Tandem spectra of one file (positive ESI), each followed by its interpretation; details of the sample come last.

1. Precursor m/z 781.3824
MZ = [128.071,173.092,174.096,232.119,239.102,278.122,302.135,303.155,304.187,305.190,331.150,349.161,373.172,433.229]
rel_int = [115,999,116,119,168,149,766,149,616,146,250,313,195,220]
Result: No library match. Formula: undetermined. Low-mass fragments fit 173.092 C7H13N2O3+, 128.071 C6H10NO2+. Retention time: 20.4 min.

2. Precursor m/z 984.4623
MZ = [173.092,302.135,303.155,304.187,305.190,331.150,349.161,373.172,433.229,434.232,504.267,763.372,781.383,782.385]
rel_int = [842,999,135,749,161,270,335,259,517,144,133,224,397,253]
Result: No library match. Formula: undetermined. Low-mass fragments fit 173.092 C7H13N2O3+. Retention time: 20.5 min.

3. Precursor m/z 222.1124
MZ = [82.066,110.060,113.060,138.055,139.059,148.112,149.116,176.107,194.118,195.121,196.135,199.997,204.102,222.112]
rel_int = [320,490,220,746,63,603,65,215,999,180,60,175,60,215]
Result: C12H16NO3+; most likely C12H15NO3 as [M+H]+. No structure assigned. Retention time: 20.5 min.
Annotated peaks: 82.066 = C5H8N+ | 110.060 = C6H8NO+ | 113.060 = C6H9O2+ | 138.055 = C7H8NO2+ loss of C5H8O | 148.112 = C10H14N+ loss of C2H2O3 | 176.107 = C11H14NO+ loss of CH2O2 | 194.118 = C11H16NO2+ loss of CO | 204.102 = C12H14NO2+ loss of H2O | 222.112 = C12H16NO3+ precursor

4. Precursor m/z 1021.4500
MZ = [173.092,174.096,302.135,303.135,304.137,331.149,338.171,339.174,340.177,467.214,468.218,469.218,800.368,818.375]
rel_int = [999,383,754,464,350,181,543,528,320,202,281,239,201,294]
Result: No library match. Formula: undetermined. Low-mass fragments fit 173.092 C7H13N2O3+. Retention time: 20.6 min.

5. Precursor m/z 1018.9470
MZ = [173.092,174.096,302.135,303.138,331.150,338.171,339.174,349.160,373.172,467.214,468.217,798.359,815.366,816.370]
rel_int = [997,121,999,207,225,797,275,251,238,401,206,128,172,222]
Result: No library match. Formula: undetermined. Low-mass fragments fit 173.092 C7H13N2O3+. Retention time: 20.6 min.

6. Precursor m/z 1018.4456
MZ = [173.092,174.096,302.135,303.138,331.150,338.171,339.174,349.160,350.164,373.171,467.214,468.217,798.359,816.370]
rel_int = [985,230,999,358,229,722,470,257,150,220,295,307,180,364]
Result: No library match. Formula: undetermined. Low-mass fragments fit 173.092 C7H13N2O3+. Retention time: 20.6 min.

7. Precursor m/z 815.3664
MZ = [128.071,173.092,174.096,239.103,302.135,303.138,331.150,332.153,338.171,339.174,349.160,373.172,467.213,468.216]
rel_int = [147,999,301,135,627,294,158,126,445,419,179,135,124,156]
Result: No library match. Formula: undetermined. Low-mass fragments fit 173.092 C7H13N2O3+, 128.071 C6H10NO2+. Retention time: 20.6 min.

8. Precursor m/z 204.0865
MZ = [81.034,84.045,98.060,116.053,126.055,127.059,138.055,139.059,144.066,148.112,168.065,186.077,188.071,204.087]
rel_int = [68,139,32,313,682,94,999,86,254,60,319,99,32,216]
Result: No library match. Formula: undetermined. Low-mass fragments fit 144.066 C6H10NO3+, 138.055 C7H8NO2+, 126.055 C6H8NO2+, 84.045 C4H6NO+, 81.034 C5H5O+. Retention time: 20.6 min.

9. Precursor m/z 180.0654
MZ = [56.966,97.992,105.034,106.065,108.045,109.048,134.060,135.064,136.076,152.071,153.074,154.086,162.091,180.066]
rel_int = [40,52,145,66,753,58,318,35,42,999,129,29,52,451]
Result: C9H10NO3+; most likely C9H9NO3 as [M+H]+. No structure assigned. Retention time: 20.6 min.
Annotated peaks: 105.034 = C7H5O+ loss of C2H5NO2 | 106.065 = C7H8N+ loss of C2H2O3 | 108.045 = C6H6NO+ loss of C3H4O2 | 134.060 = C8H8NO+ loss of CH2O2 | 136.076 = C8H10NO+ loss of CO2 | 152.071 = C8H10NO2+ loss of CO | 180.066 = C9H10NO3+ precursor

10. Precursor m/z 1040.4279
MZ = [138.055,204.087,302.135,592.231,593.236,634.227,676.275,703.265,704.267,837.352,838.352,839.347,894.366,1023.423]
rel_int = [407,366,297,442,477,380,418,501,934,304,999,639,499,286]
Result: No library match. Formula: undetermined. Losses from the precursor: C6H10O4 to 894.366. Low-mass fragments fit 138.055 C7H8NO2+. Retention time: 20.7 min.

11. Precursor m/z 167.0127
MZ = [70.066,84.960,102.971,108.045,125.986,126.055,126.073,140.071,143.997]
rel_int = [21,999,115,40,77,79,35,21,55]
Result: Probably not a sample metabolite as such: calcium adduct ion, CaC5H7N2O2+. Retention time: 20.7 min.

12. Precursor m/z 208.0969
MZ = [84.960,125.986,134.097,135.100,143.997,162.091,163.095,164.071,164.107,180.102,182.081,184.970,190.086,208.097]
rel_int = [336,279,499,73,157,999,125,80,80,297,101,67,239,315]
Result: C11H14NO3+; most likely C11H13NO3 as [M+H]+. No structure assigned. Retention time: 20.7 min.
Annotated peaks: 134.097 = C9H12N+ loss of C2H2O3 | 162.091 = C10H12NO+ loss of CH2O2 | 164.071 = C9H10NO2+ loss of C2H4O | 164.107 = C10H14NO+ loss of CO2 | 180.102 = C10H14NO2+ loss of CO | 182.081 = C9H12NO3+ loss of C2H2 | 190.086 = C11H12NO2+ loss of H2O | 208.097 = C11H14NO3+ precursor

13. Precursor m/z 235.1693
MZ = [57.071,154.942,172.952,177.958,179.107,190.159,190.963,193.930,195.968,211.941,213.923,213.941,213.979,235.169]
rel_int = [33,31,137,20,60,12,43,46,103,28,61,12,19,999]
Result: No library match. Formula: undetermined. Low-mass fragments fit 57.071 C4H9+. Retention time: 20.8 min.

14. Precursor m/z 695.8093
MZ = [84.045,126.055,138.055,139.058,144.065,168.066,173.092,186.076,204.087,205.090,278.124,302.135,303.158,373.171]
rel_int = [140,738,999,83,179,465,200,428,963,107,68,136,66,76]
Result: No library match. Formula: undetermined. Low-mass fragments fit 173.092 C7H13N2O3+, 168.066 C8H10NO3+, 144.065 C6H10NO3+, 138.055 C7H8NO2+, 126.055 C6H8NO2+, 84.045 C4H6NO+. Retention time: 20.8 min.

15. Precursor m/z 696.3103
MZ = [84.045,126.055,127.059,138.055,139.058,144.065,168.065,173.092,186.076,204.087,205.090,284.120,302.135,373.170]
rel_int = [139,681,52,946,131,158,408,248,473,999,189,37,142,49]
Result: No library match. Formula: undetermined. Low-mass fragments fit 173.092 C7H13N2O3+, 168.065 C8H10NO3+, 144.065 C6H10NO3+, 138.055 C7H8NO2+, 126.055 C6H8NO2+, 84.045 C4H6NO+. Retention time: 20.8 min.

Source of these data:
Sample origin: Clostridium difficile
Mass spectrometer: UHPLC dionex 3000- qExactive Focus
Sample metadata: medium: sporulation medium; genotype: csfV ΔpgdA ΔpgdB triple mutant; strain: 630Δerm; time: 6 h exponential growth; material: peptidoglycan muropeptides from vegetative cells
Data set: 2020 LCMS CdifficilePGs deacetylation
Keywords: N-deacetylase, Lysozyme, peptidoglycan
